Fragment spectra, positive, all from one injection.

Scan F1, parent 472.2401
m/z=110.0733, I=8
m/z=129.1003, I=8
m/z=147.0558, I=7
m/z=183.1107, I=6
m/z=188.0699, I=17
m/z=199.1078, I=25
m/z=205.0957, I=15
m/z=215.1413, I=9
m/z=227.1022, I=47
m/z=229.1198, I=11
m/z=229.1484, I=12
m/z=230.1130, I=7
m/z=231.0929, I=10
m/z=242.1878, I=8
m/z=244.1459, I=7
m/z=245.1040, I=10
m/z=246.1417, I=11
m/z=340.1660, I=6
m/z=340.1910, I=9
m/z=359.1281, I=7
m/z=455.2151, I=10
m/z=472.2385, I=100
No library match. Ranked ion formulas (unconfirmed): C25H34N3O6+ 0.27. Neutral losses: NH3 to 455.2151. Eluted at 1.1 min.

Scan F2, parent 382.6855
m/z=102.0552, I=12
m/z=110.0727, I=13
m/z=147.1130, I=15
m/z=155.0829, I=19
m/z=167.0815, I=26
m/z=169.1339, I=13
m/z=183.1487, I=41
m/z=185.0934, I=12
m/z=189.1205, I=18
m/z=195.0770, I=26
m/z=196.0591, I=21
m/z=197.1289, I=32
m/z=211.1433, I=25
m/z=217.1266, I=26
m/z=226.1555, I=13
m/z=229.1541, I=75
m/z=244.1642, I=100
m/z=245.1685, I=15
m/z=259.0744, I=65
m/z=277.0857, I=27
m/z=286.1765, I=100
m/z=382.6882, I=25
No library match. No formula scored well. Small ions: 102.0552 C4H8NO2+. Eluted at 2.1 min.

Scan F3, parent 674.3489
m/z=197.1275, I=4 "C10H17N2O2+"
m/z=217.1302, I=10 "C8H17N4O3+"
m/z=226.1164, I=11
m/z=227.1002, I=6
m/z=229.1569, I=8
m/z=233.1295, I=12
m/z=244.1297, I=82
m/z=245.1287, I=21 "C14H17N2O2+"
m/z=261.1150, I=5
m/z=331.1596, I=5
m/z=333.1454, I=5
m/z=397.2095, I=9
m/z=428.2130, I=8
m/z=430.2305, I=5
m/z=455.2422, I=4
m/z=504.2399, I=14
m/z=505.2475, I=5
m/z=527.2787, I=11
m/z=528.2813, I=5
m/z=671.3306, I=5
m/z=672.3585, I=8
m/z=674.3494, I=100 "C32H48N7O9+ (precursor)"
Likely formula C32H47N7O9 ([M+H]+, ion C32H48N7O9+). A better scan would help confirm this. (p = 0.86). Eluted at 2.5 min.
Structure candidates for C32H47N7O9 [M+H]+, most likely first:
- 0.10 CC(N)C(=O)NC(C(=O)N1CCCC1C(=O)NC(Cc1ccc(O)cc1)C(=O)N1CCCC1C(=O)NC(CCC(N)=O)C(=O)O)C(C)C
- 0.04 CCC(C)C(NC(=O)CN)C(=O)N1CCCC1C(=O)NC(Cc1ccc(O)cc1)C(=O)N1CCCC1C(=O)NC(CCC(N)=O)C(=O)O (in silico)
- 0.86 something else

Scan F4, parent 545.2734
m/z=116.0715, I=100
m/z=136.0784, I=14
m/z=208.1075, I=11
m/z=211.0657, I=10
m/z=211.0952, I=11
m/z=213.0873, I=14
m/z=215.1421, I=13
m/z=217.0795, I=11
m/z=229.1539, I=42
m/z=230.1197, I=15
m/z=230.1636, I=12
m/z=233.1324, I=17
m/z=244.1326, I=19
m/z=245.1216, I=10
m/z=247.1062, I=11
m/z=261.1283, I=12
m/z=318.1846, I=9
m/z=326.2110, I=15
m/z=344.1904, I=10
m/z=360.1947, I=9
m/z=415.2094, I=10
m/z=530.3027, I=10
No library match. No formula scored well. Small ions: 116.0715 C5H10NO2+. Eluted at 3.7 min.

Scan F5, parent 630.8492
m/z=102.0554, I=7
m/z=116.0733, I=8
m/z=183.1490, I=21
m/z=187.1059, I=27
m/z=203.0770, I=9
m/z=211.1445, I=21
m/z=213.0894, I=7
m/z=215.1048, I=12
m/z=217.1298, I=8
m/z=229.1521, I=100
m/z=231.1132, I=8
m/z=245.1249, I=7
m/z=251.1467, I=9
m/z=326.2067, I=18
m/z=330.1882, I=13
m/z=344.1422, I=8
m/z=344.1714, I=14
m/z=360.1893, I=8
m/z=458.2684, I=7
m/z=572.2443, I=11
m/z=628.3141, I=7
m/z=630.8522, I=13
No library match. No formula scored well. Small ions: 102.0554 C4H8NO2+. Eluted at 3.8 min.

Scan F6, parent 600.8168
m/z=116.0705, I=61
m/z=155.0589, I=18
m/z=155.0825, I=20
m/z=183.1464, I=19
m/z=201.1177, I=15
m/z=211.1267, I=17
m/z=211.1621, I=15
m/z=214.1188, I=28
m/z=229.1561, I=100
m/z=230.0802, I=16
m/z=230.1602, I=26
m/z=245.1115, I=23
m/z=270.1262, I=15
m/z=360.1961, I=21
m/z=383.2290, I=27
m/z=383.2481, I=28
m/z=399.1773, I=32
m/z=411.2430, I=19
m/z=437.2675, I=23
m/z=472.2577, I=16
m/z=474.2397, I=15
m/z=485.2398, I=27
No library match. No formula scored well. Small ions: 116.0705 C5H10NO2+. Eluted at 4.0 min.

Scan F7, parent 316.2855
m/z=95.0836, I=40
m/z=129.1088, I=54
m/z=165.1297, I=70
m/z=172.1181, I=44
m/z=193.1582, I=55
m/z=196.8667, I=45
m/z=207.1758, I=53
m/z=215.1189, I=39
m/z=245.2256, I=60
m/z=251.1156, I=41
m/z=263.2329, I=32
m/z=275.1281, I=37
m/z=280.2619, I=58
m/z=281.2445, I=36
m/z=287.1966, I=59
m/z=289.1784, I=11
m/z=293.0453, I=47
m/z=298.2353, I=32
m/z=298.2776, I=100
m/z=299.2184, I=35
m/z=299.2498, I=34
Best ion formula, uncertain: C18H38NO3+. Much of the strong signal is not assigned to this ion. Eluted at 5.1 min.

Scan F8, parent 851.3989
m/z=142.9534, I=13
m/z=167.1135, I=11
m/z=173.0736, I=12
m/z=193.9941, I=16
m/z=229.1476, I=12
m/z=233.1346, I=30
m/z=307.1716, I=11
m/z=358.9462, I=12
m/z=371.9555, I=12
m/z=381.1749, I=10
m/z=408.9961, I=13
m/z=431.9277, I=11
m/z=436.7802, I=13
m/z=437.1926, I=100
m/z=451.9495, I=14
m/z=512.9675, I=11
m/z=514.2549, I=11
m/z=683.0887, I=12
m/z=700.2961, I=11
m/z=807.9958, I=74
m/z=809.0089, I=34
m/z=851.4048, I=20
Best ion formula, uncertain: C48H60NaO12+. A better scan would help confirm this. Much of the strong signal is not assigned to this ion. Eluted at 5.3 min.

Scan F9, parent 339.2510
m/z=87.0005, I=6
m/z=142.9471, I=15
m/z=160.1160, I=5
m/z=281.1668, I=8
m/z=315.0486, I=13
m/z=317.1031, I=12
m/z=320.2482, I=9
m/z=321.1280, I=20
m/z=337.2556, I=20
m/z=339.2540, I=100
Best ion formula, uncertain: C18H36NaO4+. Another ion of the same compound would help confirm this. Eluted at 5.6 min.

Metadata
Sample origin: Staphylococcus epidermidis
MS platform: maXis
Sample: extract: methanol; setting: healthy human skin isolate; material: bacterial culture supernatant extract; medium: Tryptic Soy Broth
Project: Staphylococcus healthy skin isolates
